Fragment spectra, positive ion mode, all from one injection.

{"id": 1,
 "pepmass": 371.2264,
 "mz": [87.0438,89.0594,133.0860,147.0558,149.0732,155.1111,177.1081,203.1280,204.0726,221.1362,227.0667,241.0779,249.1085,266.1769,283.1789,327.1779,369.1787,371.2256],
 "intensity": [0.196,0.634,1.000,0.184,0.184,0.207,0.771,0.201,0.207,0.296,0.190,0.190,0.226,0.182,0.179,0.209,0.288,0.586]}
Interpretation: Ion formula probably C16H35O9+. Some main peaks are unassigned, so the spectrum may be mixed. It comes off at 2.5 min.

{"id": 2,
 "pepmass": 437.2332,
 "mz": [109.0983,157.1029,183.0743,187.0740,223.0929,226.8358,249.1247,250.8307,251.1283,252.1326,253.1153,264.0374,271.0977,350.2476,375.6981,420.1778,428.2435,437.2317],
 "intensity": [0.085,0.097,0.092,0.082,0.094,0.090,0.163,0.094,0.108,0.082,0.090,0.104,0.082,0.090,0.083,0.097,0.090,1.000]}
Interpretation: Composition C18H38NaO10+; not identified further. This ion alone may not settle the call. It comes off at 2.5 min.

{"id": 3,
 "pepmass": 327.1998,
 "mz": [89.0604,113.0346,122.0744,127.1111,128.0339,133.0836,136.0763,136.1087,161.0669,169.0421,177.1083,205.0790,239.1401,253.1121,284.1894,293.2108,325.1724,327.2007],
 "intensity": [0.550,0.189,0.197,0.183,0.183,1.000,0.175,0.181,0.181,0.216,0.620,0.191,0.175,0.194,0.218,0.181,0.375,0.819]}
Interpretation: Ion formula probably C14H31O8+. Some main peaks are unassigned, so the spectrum may be mixed. It comes off at 2.4 min.

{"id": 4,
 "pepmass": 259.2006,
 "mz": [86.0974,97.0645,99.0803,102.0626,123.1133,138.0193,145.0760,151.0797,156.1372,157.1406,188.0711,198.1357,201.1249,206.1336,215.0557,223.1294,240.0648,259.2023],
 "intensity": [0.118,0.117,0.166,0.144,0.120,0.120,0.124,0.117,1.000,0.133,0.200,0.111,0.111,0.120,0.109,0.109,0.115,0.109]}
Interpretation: Tentative formulas, best first: C13H27N2O3+ (score 0.09, explains 32%). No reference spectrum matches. It comes off at 2.3 min.

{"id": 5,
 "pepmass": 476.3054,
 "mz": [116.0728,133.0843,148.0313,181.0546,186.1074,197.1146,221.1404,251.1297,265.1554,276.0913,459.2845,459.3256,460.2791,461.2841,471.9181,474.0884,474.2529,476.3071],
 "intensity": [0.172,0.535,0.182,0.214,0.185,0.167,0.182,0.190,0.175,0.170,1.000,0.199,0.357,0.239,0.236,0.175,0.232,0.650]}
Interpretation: Ion formula probably C20H46NO11+. A better scan would help confirm this. Some main peaks are unassigned, so the spectrum may be mixed. It comes off at 2.5 min.

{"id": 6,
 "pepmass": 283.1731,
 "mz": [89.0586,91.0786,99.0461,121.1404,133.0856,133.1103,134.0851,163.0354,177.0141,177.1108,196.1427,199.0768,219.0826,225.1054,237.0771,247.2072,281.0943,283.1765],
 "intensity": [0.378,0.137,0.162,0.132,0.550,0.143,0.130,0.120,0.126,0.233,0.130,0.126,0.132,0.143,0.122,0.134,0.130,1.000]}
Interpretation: Composition C12H27O7+; not identified further. A better scan would help confirm this. Some main peaks are unassigned, so the spectrum may be mixed. It comes off at 2.3 min.

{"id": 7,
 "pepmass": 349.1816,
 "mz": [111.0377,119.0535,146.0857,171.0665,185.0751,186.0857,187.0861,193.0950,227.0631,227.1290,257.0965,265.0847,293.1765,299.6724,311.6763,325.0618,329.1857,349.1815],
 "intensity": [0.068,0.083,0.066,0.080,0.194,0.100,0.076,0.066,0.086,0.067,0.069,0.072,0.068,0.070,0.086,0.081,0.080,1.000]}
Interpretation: Composition C14H30NaO8+; not identified further. This ion alone may not settle the call. It comes off at 2.4 min.

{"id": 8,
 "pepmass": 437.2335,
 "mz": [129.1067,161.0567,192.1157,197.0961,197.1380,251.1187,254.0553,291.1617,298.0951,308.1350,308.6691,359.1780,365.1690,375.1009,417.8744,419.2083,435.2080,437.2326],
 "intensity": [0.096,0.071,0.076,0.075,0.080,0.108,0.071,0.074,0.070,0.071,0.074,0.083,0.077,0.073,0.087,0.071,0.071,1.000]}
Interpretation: Composition C18H38NaO10+; not identified further. This ion alone may not settle the call. It comes off at 2.5 min.

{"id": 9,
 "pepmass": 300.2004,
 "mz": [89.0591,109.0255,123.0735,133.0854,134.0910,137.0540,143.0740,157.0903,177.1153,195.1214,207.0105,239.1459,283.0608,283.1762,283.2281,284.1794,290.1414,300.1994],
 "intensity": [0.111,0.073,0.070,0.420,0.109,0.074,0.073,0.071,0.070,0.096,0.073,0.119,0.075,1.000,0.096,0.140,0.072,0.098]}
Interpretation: By mass alone: 89.0591 C4H9O2+. Formula: undetermined. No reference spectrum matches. It comes off at 2.3 min.

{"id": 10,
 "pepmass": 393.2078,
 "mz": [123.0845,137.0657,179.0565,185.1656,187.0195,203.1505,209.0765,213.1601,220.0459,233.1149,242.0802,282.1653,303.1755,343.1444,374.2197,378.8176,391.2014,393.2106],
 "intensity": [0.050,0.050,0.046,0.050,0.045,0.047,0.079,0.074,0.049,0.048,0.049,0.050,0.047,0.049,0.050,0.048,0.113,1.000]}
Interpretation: Ion formula probably C16H34NaO9+. This ion alone may not settle the call. It comes off at 2.5 min.

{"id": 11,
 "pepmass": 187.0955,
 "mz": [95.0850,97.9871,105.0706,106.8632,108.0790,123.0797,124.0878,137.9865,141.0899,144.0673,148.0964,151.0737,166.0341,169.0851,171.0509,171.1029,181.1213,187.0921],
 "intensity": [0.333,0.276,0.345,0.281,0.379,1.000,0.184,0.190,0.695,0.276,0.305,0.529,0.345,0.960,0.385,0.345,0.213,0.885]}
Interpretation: Neutral losses: H2O to 169.0851, 2 H2O to 151.0737, CH2O2 to 141.0899, CH2O2 + H2O to 123.0797. Tentative formulas, best first: C9H15O4+ (score 0.90, explains 37%). Top candidate: [M+H]+ of C9H14O4. Under C9H15O4+: peaks explained: 169.0851 C9H13O3+, 141.0899 C8H13O2+, 123.0797 C8H11O+, 105.0706 C8H9+, 95.0850 C7H11+. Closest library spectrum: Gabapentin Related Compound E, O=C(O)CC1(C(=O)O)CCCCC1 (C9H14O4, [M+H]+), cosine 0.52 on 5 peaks; too weak to name it. It comes off at 2.5 min.

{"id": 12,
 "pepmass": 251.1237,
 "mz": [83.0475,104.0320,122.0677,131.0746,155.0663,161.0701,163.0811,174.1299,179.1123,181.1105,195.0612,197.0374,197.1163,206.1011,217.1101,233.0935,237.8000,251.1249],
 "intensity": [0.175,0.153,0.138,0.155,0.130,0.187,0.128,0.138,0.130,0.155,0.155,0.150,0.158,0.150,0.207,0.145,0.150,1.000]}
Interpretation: Ion formula probably C12H20NaO4+. This ion alone may not settle the call. Some main peaks are unassigned, so the spectrum may be mixed. It comes off at 2.3 min.

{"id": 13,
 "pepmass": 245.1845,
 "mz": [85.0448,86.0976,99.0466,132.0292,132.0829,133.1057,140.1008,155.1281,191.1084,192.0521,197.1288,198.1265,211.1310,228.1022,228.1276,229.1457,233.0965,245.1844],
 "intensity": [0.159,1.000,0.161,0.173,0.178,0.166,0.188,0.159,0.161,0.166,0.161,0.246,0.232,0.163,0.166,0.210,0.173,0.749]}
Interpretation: Ion formula probably C12H25N2O3+. The call may need more than this one scan. Some main peaks are unassigned, so the spectrum may be mixed. It comes off at 2.4 min.

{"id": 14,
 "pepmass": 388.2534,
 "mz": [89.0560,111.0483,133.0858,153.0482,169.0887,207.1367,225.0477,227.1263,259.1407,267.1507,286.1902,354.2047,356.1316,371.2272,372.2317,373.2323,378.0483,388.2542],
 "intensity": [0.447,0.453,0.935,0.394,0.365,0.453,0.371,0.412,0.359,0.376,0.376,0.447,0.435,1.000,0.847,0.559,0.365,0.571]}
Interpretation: Composition C16H38NO9+; not identified further. A better scan would help confirm this. Some main peaks are unassigned, so the spectrum may be mixed. It comes off at 2.5 min.

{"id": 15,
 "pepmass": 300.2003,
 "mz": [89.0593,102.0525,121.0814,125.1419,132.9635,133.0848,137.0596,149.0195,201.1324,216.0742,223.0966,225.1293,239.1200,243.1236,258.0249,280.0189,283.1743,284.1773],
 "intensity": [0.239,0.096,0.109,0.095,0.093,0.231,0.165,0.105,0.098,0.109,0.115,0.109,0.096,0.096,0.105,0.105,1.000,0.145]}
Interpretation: Neutral losses: NH3 to 283.1743. By mass alone: 89.0593 C4H9O2+. Formula: undetermined. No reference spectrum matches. It comes off at 2.4 min.

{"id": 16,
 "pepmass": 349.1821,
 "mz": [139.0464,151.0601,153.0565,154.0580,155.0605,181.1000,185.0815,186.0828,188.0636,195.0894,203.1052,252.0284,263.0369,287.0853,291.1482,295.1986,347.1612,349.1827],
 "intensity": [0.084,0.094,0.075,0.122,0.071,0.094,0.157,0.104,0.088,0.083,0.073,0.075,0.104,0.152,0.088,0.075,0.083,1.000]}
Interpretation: Ion formula probably C14H30NaO8+. This ion alone may not settle the call. It comes off at 2.3 min.

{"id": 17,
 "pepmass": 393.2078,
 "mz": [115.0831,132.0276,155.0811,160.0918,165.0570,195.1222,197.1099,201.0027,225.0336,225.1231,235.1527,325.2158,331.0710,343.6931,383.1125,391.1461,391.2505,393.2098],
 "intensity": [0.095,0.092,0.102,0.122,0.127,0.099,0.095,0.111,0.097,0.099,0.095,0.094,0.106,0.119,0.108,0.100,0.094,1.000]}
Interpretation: Composition C16H34NaO9+; not identified further. This ion alone may not settle the call. It comes off at 2.4 min.

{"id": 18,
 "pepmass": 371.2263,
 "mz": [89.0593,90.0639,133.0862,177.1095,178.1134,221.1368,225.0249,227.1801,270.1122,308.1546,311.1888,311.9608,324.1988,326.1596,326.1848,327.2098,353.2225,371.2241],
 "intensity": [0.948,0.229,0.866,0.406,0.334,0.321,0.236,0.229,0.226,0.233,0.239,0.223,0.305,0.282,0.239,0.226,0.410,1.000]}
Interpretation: Ion formula probably C16H35O9+. Some main peaks are unassigned, so the spectrum may be mixed. It comes off at 2.5 min.

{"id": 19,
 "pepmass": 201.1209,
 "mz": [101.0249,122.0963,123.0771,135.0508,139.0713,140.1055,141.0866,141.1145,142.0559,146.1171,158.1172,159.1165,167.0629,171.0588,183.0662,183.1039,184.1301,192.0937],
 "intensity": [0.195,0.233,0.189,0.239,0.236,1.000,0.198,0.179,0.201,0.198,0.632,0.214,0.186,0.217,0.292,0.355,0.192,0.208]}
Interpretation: Formula: undetermined. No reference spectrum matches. It comes off at 2.3 min.

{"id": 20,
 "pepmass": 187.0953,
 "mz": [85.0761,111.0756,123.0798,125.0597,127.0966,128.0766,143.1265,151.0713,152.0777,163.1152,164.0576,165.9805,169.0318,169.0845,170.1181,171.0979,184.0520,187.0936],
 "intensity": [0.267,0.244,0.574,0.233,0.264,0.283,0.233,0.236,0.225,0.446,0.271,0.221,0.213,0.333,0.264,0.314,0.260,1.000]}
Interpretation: Neutral losses: H2O to 169.0845, CH2O2 + H2O to 123.0798. By mass alone: 85.0761 C4H9N2+. Formula: undetermined. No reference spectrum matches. It comes off at 2.5 min.

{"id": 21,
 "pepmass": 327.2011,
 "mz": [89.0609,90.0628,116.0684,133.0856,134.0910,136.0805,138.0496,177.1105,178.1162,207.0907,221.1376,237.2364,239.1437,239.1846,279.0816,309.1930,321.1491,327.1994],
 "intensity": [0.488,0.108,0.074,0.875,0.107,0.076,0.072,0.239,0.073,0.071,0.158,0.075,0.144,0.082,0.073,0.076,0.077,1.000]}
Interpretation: [M+H]+ of C14H30O8; best candidate, uncertain: heptaethylene glycol, OCCOCCOCCOCCOCCOCCOCCO. Likely class: Organooxygen compounds. It comes off at 2.5 min.
Structure candidates for C14H30O8 [M+H]+, most likely first: heptaethylene glycol, OCCOCCOCCOCCOCCOCCOCCO: 0.62; not listed: 0.38
Assigned peaks: m/z 133.0856 C6H13O3+ (C8H18O5 lost); m/z 177.1105 C8H17O4+ (C6H14O4 lost); m/z 221.1376 C10H21O5+ (C4H10O3 lost); m/z 327.1994 C14H31O8+ precursor

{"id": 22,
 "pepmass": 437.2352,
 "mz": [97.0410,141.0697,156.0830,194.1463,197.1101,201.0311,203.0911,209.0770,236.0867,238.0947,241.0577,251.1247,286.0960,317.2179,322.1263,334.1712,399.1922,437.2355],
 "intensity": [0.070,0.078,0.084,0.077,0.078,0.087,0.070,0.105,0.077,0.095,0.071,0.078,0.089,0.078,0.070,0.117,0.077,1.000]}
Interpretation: Ion formula probably C18H38NaO10+. This ion alone may not settle the call. It comes off at 2.4 min.

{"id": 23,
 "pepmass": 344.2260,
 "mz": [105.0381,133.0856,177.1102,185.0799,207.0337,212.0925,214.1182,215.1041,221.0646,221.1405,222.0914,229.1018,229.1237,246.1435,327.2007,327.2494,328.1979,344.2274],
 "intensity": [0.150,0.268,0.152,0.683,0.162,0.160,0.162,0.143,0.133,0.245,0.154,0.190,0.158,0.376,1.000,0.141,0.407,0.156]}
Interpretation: Ion formula probably C14H34NO8+. A better scan would help confirm this. It comes off at 2.4 min.

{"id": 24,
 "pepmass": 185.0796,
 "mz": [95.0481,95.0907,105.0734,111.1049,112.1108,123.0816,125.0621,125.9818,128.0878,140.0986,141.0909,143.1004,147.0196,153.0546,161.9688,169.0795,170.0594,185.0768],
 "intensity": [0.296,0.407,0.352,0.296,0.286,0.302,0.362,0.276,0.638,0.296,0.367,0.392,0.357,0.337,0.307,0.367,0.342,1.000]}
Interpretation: Neutral losses: CH4O to 153.0546, CO2 to 141.0909. By mass alone: 153.0546 C8H9O3+. Formula: undetermined. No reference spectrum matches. It comes off at 2.4 min.

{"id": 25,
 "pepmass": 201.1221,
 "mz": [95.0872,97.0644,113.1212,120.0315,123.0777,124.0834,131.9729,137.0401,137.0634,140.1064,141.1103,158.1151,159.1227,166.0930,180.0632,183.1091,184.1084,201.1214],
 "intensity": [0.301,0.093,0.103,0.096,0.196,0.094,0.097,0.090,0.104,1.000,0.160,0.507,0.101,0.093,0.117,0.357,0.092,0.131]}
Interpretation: Likely formula C9H16N2O3 ([M+H]+, ion C9H17N2O3+). It comes off at 2.4 min.

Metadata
Organism: Homo sapiens
MS platform: maXis
Run details: clinical group: healthy; material: skin swab, index finger; method: C18 reverse phase, ESI positive, maXis Impact HD; extract: ethanol-water (1:1)
Title: Forensic study, swabs of hands and objects, 80 volunteers.
